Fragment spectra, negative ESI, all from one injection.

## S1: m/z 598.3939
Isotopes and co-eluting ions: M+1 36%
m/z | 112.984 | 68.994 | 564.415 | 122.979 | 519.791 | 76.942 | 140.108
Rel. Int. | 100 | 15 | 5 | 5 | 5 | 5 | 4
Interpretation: Ion formula probably C30H57NNaO9-. Another ion of the same compound would help confirm this. Eluted at 7.7 min. CE 21.5.

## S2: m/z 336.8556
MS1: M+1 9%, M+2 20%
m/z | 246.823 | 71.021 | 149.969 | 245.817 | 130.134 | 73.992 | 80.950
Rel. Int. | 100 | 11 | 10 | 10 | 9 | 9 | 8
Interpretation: Reads as inorganic or metal-containing ion. This scan alone may not settle the call. Eluted at 7.8 min. CE 21.5.

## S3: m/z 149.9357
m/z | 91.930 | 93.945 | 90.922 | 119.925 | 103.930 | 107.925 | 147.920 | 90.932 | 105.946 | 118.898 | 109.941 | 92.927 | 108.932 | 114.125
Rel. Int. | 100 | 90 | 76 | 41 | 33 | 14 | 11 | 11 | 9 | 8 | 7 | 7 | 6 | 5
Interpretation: Reads as inorganic or metal-containing ion. Eluted at 7.8 min. CE 21.5.

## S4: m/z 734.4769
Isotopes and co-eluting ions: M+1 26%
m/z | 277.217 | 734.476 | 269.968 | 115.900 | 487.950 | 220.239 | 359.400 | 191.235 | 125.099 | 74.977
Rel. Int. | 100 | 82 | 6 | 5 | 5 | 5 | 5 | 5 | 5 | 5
ann | C18H29O2- | C41H69NO8P- (precursor) | - | - | - | - | - | - | - | -
Interpretation: Probably PE 36:6, C41H70NO8P, as [M-H]-. Eluted at 7.8 min. CE 21.5.

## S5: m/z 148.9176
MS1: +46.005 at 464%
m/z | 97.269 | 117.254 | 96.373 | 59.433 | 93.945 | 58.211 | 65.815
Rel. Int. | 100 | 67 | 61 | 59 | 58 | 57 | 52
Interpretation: Reads as inorganic or metal-containing ion. This scan alone may not settle the call. Eluted at 7.8 min. CE 21.5.

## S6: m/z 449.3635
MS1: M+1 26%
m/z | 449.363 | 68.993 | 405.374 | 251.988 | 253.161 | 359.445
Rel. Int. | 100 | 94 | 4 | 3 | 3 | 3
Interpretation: Ion formula probably C28H49O4-. Eluted at 7.7 min. CE 21.5.

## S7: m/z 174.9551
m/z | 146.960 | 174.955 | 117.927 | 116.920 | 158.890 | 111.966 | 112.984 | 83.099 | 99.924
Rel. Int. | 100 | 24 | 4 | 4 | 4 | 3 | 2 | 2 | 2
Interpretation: Reads as inorganic or metal-containing ion. Eluted at 7.8 min. CE 21.5.

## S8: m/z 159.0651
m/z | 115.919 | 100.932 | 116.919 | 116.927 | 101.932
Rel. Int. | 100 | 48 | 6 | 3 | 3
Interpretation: Reads as inorganic or metal-containing ion. The spectrum may be mixed. Eluted at 7.8 min. CE 21.5.

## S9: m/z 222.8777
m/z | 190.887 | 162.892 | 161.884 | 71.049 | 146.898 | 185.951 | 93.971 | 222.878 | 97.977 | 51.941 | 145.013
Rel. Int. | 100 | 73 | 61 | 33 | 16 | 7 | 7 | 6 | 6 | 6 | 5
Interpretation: Reads as inorganic or metal-containing ion. Eluted at 7.7 min. CE 21.5.

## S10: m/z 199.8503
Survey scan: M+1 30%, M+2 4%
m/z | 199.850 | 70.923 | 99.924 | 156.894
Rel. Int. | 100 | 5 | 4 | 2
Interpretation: Reads as inorganic or metal-containing ion. This scan alone may not settle the call. Eluted at 7.8 min. CE 21.5.

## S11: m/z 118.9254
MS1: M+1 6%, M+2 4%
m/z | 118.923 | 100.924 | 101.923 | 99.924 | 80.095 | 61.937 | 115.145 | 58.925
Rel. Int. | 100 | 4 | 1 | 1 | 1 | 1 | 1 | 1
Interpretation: Reads as inorganic or metal-containing ion. This scan alone may not settle the call. Eluted at 7.7 min. CE 21.5.

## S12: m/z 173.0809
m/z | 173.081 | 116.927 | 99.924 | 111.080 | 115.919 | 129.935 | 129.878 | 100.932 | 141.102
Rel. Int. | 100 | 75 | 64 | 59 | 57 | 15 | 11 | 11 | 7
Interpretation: Reads as inorganic or metal-containing ion. Eluted at 7.7 min. CE 21.5.

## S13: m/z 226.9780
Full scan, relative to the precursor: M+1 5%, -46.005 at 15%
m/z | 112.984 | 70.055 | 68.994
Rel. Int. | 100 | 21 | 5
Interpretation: Reads as inorganic or metal-containing ion. This scan alone may not settle the call. Eluted at 7.7 min. CE 21.5.

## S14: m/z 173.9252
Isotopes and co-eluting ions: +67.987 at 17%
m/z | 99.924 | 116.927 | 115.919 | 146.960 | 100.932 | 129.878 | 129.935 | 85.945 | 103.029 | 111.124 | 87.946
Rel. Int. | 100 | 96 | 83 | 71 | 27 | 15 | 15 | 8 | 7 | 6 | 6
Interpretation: Reads as inorganic or metal-containing ion. Eluted at 7.8 min. CE 21.5.

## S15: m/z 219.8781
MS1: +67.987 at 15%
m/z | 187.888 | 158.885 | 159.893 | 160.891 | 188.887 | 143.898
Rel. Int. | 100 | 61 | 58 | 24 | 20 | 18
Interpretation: Reads as inorganic or metal-containing ion. Eluted at 7.8 min. CE 21.5.

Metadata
Source: Solanum lycopersicum
Mass spectrometer: Thermo Q Exactive Plus Orbitrap
Study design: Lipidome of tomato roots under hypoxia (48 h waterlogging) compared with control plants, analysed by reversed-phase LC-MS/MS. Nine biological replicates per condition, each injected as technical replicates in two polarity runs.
Material: roots
Extract: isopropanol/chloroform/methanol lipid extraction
Method: C30 reversed phase, negative mode
Treatment: control (no waterlogging)
Strain: Moneymaker
Project: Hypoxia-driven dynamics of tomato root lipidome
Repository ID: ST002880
